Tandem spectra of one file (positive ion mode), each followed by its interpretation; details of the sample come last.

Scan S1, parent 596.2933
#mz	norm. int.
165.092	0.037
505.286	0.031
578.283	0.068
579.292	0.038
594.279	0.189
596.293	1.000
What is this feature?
Ion formula probably C26H46NO14+. A better scan would help confirm this. Retention time: 309 s.

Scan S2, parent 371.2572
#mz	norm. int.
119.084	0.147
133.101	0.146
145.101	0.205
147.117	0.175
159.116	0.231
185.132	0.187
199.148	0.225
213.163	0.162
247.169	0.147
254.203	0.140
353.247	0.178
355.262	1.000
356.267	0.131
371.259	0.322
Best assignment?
Fragment formulas: 199.148 C15H19+, 185.132 C14H17+, 159.116 C12H15+, 145.101 C11H13+. Ion formula C24H35O3+; adduct and structure open. Class: Steroids and steroid derivatives. (p = 1.00). Retention time: 316 s.

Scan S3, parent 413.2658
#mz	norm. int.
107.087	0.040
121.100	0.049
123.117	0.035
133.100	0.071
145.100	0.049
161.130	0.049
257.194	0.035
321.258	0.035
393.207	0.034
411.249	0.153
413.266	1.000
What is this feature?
Peaks explained: 145.100 C11H13+, 133.100 C10H13+, 121.100 C9H13+. Ion formula probably C24H38NaO4+. (p = 0.86). Retention time: 327 s.
Ranked candidates for C24H38O4 [M+Na]+: 3beta,7beta-Dihydroxychol-5-en-24-oic Acid, CC(CCC(=O)O)C1CCC2C3C(O)C=C4CC(O)CCC4(C)C3CCC12C (0.11); 3beta,6beta-Dihydroxychol-4-en-24-oic Acid, CC(CCC(=O)O)C1CCC2C3CC(O)C4=CC(O)CCC4(C)C3CCC12C (0.09); CCC=CC=CC=CCCCCCCCCC1(C)CC2(C)OC(=O)CC2OO1 (0.08); 3beta,7alpha-Dihydroxychol-4-en-24-oic Acid, CC(CCC(=O)O)C1CCC2C3C(O)CC4=CC(O)CCC4(C)C3CCC12C (0.05); none of these (0.67)

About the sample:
Species: Acinonyx jubatus
Acquired on: maXis
Sample metadata: health: healthy; material: feces; time: day 12 of diet change
Dataset: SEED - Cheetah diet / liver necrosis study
